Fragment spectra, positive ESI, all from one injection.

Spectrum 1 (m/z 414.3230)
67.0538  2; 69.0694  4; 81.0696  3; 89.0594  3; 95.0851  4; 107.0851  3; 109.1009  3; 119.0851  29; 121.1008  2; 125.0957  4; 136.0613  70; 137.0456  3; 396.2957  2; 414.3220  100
Formula candidates: C24H40N5O+, score 0.33. Low-mass fragments fit 136.0613 C5H6N5+, 125.0957 C8H13O+, 119.0851 C9H11+, 95.0851 C7H11+, 69.0694 C5H9+. Elutes at 10.3 min.

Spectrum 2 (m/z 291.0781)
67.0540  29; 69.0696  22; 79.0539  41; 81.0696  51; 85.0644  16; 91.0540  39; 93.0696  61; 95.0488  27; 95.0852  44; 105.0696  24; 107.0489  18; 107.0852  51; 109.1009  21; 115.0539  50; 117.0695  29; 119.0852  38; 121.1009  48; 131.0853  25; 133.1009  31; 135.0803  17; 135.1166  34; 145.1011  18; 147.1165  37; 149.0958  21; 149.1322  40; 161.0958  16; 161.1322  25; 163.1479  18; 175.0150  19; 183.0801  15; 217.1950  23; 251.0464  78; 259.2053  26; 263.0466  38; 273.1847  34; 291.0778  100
Formula candidates: C15H16O4P+, score 0.68. If right, neutral C15H15O4P, [M+H]+. Assuming C15H16O4P+: fragment formulas: 263.0466 C13H12O4P+, 251.0464 C12H12O4P+, 183.0801 C13H11O+, 175.0150 C6H8O4P+, 161.0958 C11H13O+, 149.0958 C10H13O+, 145.1011 C11H13+, 135.0803 C9H11O+, 133.1009 C10H13+, 131.0853 C10H11+, 121.1009 C9H13+, 119.0852 C9H11+, 117.0695 C9H9+, 115.0539 C9H7+, 107.0852 C8H11+, 107.0489 C7H7O+, 105.0696 C8H9+, 95.0852 C7H11+, 95.0488 C6H7O+, 93.0696 C7H9+, 91.0540 C7H7+, 85.0644 C5H9O+, 81.0696 C6H9+, 79.0539 C6H7+, 69.0696 C5H9+, 67.0540 C5H7+. Neutral losses: C2H4 to 263.0466. Elutes at 10.3 min.

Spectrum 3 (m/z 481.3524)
69.0696  10 = C5H9+; 79.0540  5 = C6H7+; 81.0696  16 = C6H9+; 83.0852  19 = C6H11+; 89.0595  3; 93.0697  6 = C7H9+; 95.0852  18 = C7H11+; 97.1008  34 = C7H13+; 107.0853  9 = C8H11+; 109.0644  3 = C7H9O+; 109.1009  15 = C8H13+; 111.0801  7 = C7H11O+; 119.0854  3 = C9H11+; 121.1009  10 = C9H13+; 123.1168  4 = C9H15+; 125.0958  42 = C8H13O+; 127.1114  4 = C8H15O+; 133.0855  3; 135.1167  8 = C10H15+; 137.0959  3 = C9H13O+; 137.1323  5 = C10H17+; 143.0697  4 = C7H11O3+; 143.1065  3 = C8H15O2+; 149.1324  5 = C11H17+; 152.1434  4; 153.0905  6 = C9H13O2+; 155.1064  7 = C9H15O2+; 171.1012  6 = C9H15O3+; 189.1118  23 = C9H17O4+; 219.2108  4 = C16H27+; 227.1275  10 = C12H19O4+; 237.2211  4 = C16H29O+; 262.2524  5; 392.3157  4; 436.3227  23; 481.3522  100 = precursor
Tentative composition C28H49O6+. (p = 0.81). Elutes at 10.4 min.

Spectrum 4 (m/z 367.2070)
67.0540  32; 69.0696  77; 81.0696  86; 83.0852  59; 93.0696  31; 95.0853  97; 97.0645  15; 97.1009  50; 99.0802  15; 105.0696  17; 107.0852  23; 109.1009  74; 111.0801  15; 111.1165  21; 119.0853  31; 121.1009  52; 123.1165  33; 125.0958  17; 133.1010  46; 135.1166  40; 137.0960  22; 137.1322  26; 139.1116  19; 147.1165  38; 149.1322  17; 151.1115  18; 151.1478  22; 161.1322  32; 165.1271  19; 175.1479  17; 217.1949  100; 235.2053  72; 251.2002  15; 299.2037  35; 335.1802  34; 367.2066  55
Neutral losses: CH4O to 335.1802. Low-mass fragments fit 165.1271 C11H17O+, 161.1322 C12H17+, 151.1478 C11H19+, 151.1115 C10H15O+, 149.1322 C11H17+, 147.1165 C11H15+, 139.1116 C9H15O+, 137.1322 C10H17+, 137.0960 C9H13O+, 135.1166 C10H15+, 133.1010 C10H13+, 125.0958 C8H13O+, 123.1165 C9H15+, 121.1009 C9H13+, 119.0853 C9H11+, 111.1165 C8H15+, 111.0801 C7H11O+, 109.1009 C8H13+, 107.0852 C8H11+, 105.0696 C8H9+, 99.0802 C6H11O+, 97.1009 C7H13+, 97.0645 C6H9O+, 95.0853 C7H11+, 93.0696 C7H9+, 83.0852 C6H11+, 81.0696 C6H9+, 69.0696 C5H9+, 67.0540 C5H7+. Elutes at 10.5 min.

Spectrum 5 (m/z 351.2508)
67.0540  3 = C5H7+; 69.0695  5 = C5H9+; 71.0853  3 = C5H11+; 79.0540  2 = C6H7+; 81.0695  7 = C6H9+; 83.0853  3 = C6H11+; 85.1009  2 = C6H13+; 93.0697  4 = C7H9+; 95.0851  7 = C7H11+; 98.9838  2; 99.0801  3 = C6H11O+; 105.0697  2 = C8H9+; 107.0852  5 = C8H11+; 109.1009  5 = C8H13+; 111.0803  2 = C7H11O+; 119.0854  3 = C9H11+; 121.1008  4 = C9H13+; 123.0804  3 = C8H11O+; 123.1160  2 = C9H15+; 125.0960  2 = C8H13O+; 133.1009  3 = C10H13+; 135.1169  3 = C10H15+; 137.0958  3 = C9H13O+; 139.0152  12; 147.1164  3 = C11H15+; 149.1326  2 = C11H17+; 151.1114  4 = C10H15O+; 163.1115  2 = C11H15O+ (C8H21NaO3 lost); 185.1320  2 = C14H17+ (C5H19NaO4 lost); 195.0988  4 = C9H16NaO3+ (C10H20O lost); 197.0571  7; 223.1303  3 = C11H20NaO3+ (C8H16O lost); 259.2054  3 = C18H27O+ (CH9NaO3 lost); 277.2163  4 = C18H29O2+ (CH7NaO2 lost); 333.2424  3; 351.2506  100 = precursor
C19H36NaO4+; most likely C19H36O4 as [M+Na]+. No structure assigned. (p = 0.97). Elutes at 10.5 min.

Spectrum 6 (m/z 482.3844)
69.0697  9 = C5H9+; 71.0853  10 = C5H11+; 79.0540  5 = C6H7+; 81.0696  18 = C6H9+; 83.0852  21 = C6H11+; 85.1010  7 = C6H13+; 93.0694  7 = C7H9+; 95.0853  13 = C7H11+; 97.1009  24 = C7H13+; 107.0852  28 = C8H11+; 109.1009  19 = C8H13+; 111.0804  8 = C7H11O+; 117.1431  5; 119.0852  5 = C9H11+; 121.1008  5 = C9H13+; 123.1167  5 = C9H15+; 124.1122  6 = C8H14N+; 125.0959  40 = C8H13O+; 126.0993  9; 135.0801  16 = C9H11O+; 135.1165  6 = C10H15+; 136.0837  10; 142.1225  12 = C8H16NO+; 143.1258  5; 152.1066  7 = C9H14NO+; 153.0912  10 = C9H13O2+; 154.0941  8; 163.1110  5 = C11H15O+; 170.1173  100 = C9H16NO2+; 171.1018  7 = C9H15O3+; 171.1207  44; 189.1120  11 = C9H17O4+; 227.1272  6 = C12H19O4+; 438.3185  5; 447.2693  5; 457.0698  5
Tentative composition C28H52NO5+. This ion alone may not settle the call. (p = 0.89). Elutes at 10.6 min.

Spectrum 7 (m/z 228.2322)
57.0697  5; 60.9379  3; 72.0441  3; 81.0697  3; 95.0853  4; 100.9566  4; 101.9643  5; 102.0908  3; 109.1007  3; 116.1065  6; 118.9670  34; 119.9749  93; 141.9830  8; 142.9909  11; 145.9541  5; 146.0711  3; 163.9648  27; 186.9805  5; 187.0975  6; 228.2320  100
Reads as inorganic or metal-containing ion. (p = 0.80). Elutes at 10.6 min.

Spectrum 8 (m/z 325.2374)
67.0542  45 = C5H7+; 69.0699  33 = C5H9+; 71.0855  23 = C5H11+; 79.0542  19 = C6H7+; 81.0698  61 = C6H9+; 83.0855  27 = C6H11+; 91.0543  18 = C7H7+; 93.0699  41 = C7H9+; 95.0855  64 = C7H11+; 97.1013  30 = C7H13+; 105.0699  18 = C8H9+; 107.0856  35 = C8H11+; 109.1013  40 = C8H13+; 119.0856  32 = C9H11+; 121.1012  30 = C9H13+; 123.0805  30 = C8H11O+; 125.0962  94 = C8H13O+; 131.0856  20 = C10H11+ (C9H22O4 lost); 133.1015  23 = C10H13+ (C9H20O4 lost); 135.0807  19 = C9H11O+ (C10H22O3 lost); 135.1170  22 = C10H15+ (C9H18O4 lost); 137.0963  33 = C9H13O+ (C10H20O3 lost); 145.1013  23 = C11H13+ (C8H20O4 lost); 151.1119  50 = C10H15O+ (C9H18O3 lost); 165.1279  18 = C11H17O+ (C8H16O3 lost); 167.1068  17 = C10H15O2+ (C9H18O2 lost); 177.1277  26 = C12H17O+ (C7H16O3 lost); 187.1121  20; 191.1431  18 = C13H19O+ (C6H14O3 lost); 247.2061  47 = C17H27O+ (C2H6O3 lost); 257.1908  31; 265.2167  23; 275.2013  86; 293.2117  100; 307.2276  37; 325.2376  35 = precursor
C19H33O4+; most likely C19H32O4 as [M+H]+. No structure assigned. (p = 0.95). Elutes at 10.6 min.

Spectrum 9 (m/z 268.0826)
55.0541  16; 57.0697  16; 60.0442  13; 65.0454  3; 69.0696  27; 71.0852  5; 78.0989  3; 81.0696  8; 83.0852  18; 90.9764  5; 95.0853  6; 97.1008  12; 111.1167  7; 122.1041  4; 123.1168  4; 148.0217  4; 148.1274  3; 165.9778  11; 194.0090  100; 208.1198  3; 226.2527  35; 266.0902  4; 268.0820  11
Low-mass fragments fit 97.1008 C7H13+, 95.0853 C7H11+, 83.0852 C6H11+, 81.0696 C6H9+, 69.0696 C5H9+, 60.0442 C2H6NO+, 57.0697 C4H9+, 55.0541 C4H7+. Elutes at 10.6 min.

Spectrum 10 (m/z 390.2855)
68.0924  9; 69.0696  13 = C5H9+; 81.0696  18 = C6H9+; 83.0853  23 = C6H11+; 95.0855  16 = C7H11+; 97.1008  36 = C7H13+; 109.1012  14 = C8H13+; 111.0802  12 = C7H11O+; 121.1008  14 = C9H13+; 123.0805  11 = C8H11O+; 125.0958  44 = C8H13O+; 139.0753  19 = C8H11O2+; 139.1114  23 = C9H15O+; 153.0908  14 = C9H13O2+; 157.0860  14 = C8H13O3+; 171.1379  15 = C10H19O2+; 175.1473  11 = C13H19+; 189.1119  40 = C9H17O4+; 203.1277  100 = C10H19O4+ (C10H21NO2 lost); 217.1426  16 = C11H21O4+ (C9H19NO2 lost); 231.1597  13; 299.0170  11; 347.7116  10; 358.2363  13; 358.2728  17; 359.2436  23
C20H40NO6+; most likely C20H36O6 as [M+NH4]+. No structure assigned. This scan alone may not settle the call. (p = 0.84). Elutes at 10.6 min.

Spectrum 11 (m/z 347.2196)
67.0541  7 = C5H7+; 69.0695  7 = C5H9+; 81.0695  15 = C6H9+; 90.9763  6; 93.0695  5 = C7H9+; 95.0853  14 = C7H11+; 107.0852  10 = C8H11+; 109.1010  12 = C8H13+; 119.0852  7 = C9H11+; 121.1007  10 = C9H13+; 123.0803  6 = C8H11O+; 135.1164  6 = C10H15+; 145.1006  8 = C11H13+; 147.1163  5 = C11H15+; 151.0750  6 = C9H11O2+ (C10H21NaO2 lost); 159.1170  5 = C12H15+ (C7H17NaO4 lost); 259.2639  5; 273.1848  11 = C18H25O2+ (CH7NaO2 lost); 347.2193  100 = precursor
C19H32NaO4+; most likely C19H32O4 as [M+Na]+. No structure assigned. (p = 0.75). Elutes at 10.6 min.

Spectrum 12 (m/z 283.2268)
57.0697  6 = C4H9+; 67.0540  27 = C5H7+; 69.0696  16 = C5H9+; 79.0539  13 = C6H7+; 81.0695  31 = C6H9+; 83.0488  9 = C5H7O+; 83.0852  12 = C6H11+; 85.1008  5 = C6H13+ (C11H18O3 lost); 93.0696  22 = C7H9+ (C10H22O3 lost); 95.0852  27 = C7H11+ (C10H20O3 lost); 97.1008  25 = C7H13+ (C10H18O3 lost); 107.0852  21 = C8H11+ (C9H20O3 lost); 109.1009  25 = C8H13+ (C9H18O3 lost); 111.0801  6 = C7H11O+ (C10H20O2 lost); 113.0957  5 = C7H13O+ (C10H18O2 lost); 121.1008  25 = C9H13+ (C8H18O3 lost); 123.1165  14 = C9H15+ (C8H16O3 lost); 125.0958  100 = C8H13O+ (C9H18O2 lost); 131.0853  4 = C10H11+ (C7H20O3 lost); 133.1009  5 = C10H13+ (C7H18O3 lost); 135.0801  6 = C9H11O+ (C8H20O2 lost); 135.1165  23 = C10H15+ (C7H16O3 lost); 145.1008  5 = C11H13+ (C6H18O3 lost); 149.0958  6 = C10H13O+ (C7H18O2 lost); 149.1322  7 = C11H17+ (C6H14O3 lost); 153.0907  5 = C9H13O2+ (C8H18O lost); 153.1271  9 = C10H17O+ (C7H14O2 lost); 155.1063  9 = C9H15O2+ (C8H16O lost); 163.1114  4; 191.1792  5 = C14H23+ (C3H8O3 lost); 205.1948  15 = C15H25+ (C2H6O3 lost); 215.1791  10 = C16H23+ (CH8O3 lost); 223.2053  10 = C15H27O+ (C2H4O2 lost); 233.1897  18 = C16H25O+ (CH6O2 lost); 251.2003  54 = C16H27O2+ (CH4O lost); 283.2255  4 = precursor
A weak lead: FA 16:2;O methyl ester, C17H30O3, [M+H]+. (p = 0.82). Elutes at 10.7 min.

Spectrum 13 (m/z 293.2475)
67.0540  60 = C5H7+; 69.0696  15 = C5H9+; 79.0539  13 = C6H7+; 81.0696  100 = C6H9+; 83.0852  11 = C6H11+; 91.0540  7 = C7H7+; 93.0696  22 = C7H9+; 95.0852  94 = C7H11+ (C12H22O2 lost); 105.0696  9 = C8H9+ (C11H24O2 lost); 107.0853  18 = C8H11+ (C11H22O2 lost); 109.1009  42 = C8H13+ (C11H20O2 lost); 119.0852  9 = C9H11+ (C10H22O2 lost); 121.1009  19 = C9H13+ (C10H20O2 lost); 123.0801  9 = C8H11O+ (C11H22O lost); 123.1165  25 = C9H15+ (C10H18O2 lost); 131.0854  7 = C10H11+ (C9H22O2 lost); 133.1010  9 = C10H13+ (C9H20O2 lost); 135.1166  16 = C10H15+ (C9H18O2 lost); 137.0957  8 = C9H13O+ (C10H20O lost); 137.1322  20 = C10H17+ (C9H16O2 lost); 145.1009  8 = C11H13+ (C8H20O2 lost); 149.0958  9 = C10H13O+ (C9H20O lost); 149.1323  11 = C11H17+ (C8H16O2 lost); 151.1115  10 = C10H15O+ (C9H18O lost); 151.1480  11 = C11H19+ (C8H14O2 lost); 159.1167  9 = C12H15+ (C7H18O2 lost); 161.1325  6 = C12H17+ (C7H16O2 lost); 163.1116  9 = C11H15O+ (C8H18O lost); 163.1478  8 = C12H19+ (C7H14O2 lost); 165.1632  6 = C12H21+ (C7H12O2 lost); 173.1323  10; 177.1270  7 = C12H17O+ (C7H16O lost); 243.2108  9 = C18H27+ (CH6O2 lost); 261.2209  8 = C18H29O+ (CH4O lost); 275.2003  7; 293.2474  46 = precursor
A weak lead: FA 18:3 methyl ester, C19H32O2, [M+H]+. (p = 0.84). Elutes at 10.8 min.

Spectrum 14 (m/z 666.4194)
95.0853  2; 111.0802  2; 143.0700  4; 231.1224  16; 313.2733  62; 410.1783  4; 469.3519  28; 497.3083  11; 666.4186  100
Formula candidates: C36H60NO10+, score 0.16. Low-mass fragments fit 143.0700 C7H11O3+. Elutes at 11.1 min.

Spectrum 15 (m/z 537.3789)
81.0696  7 = C6H9+; 83.0852  8 = C6H11+; 93.0697  6 = C7H9+; 95.0852  12 = C7H11+; 97.1011  5 = C7H13+; 99.0110  4; 109.1008  8 = C8H13+; 121.1009  17 = C9H13+; 125.0961  5 = C8H13O+; 135.1167  11 = C10H15+; 139.0745  5 = C8H11O2+; 139.1116  12 = C9H15O+; 153.0906  5 = C9H13O2+; 163.1113  15 = C11H15O+; 167.0555  7 = C5H11O6+; 181.1221  20 = C11H17O2+; 186.9282  5; 191.1067  9 = C12H15O2+; 194.2097  5; 216.2706  4; 224.1382  4; 225.0736  10; 227.1275  17 = C12H19O4+; 232.9881  5; 245.1381  29 = C12H21O5+; 283.1536  6 = C15H23O5+; 299.0616  7; 300.0618  10; 501.3173  8; 510.9743  5; 537.3765  100 = precursor
Tentative composition C31H53O7+. (p = 0.58). Elutes at 11.1 min.

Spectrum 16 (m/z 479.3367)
78.0472  3 = C6H6+•; 81.0695  12 = C6H9+; 83.0851  7 = C6H11+; 95.0853  15 = C7H11+; 109.1010  5 = C8H13+; 111.0804  6 = C7H11O+; 121.1008  4 = C9H13+; 123.0801  23 = C8H11O+; 123.1166  5 = C9H15+; 125.0958  4 = C8H13O+; 135.1167  4 = C10H15+; 136.9497  3; 141.0904  4 = C8H13O2+; 163.1479  4 = C12H19+; 174.0378  4; 187.0963  8 = C9H15O4+; 223.7852  3; 375.3332  4; 397.2115  4; 479.3349  100 = precursor
The ion is C28H47O6+. This scan alone may not settle the call. (p = 0.97). Elutes at 11.2 min.

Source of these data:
Mass spectrometer: Orbitrap Fusion Lumos
Material: algal extract
Method: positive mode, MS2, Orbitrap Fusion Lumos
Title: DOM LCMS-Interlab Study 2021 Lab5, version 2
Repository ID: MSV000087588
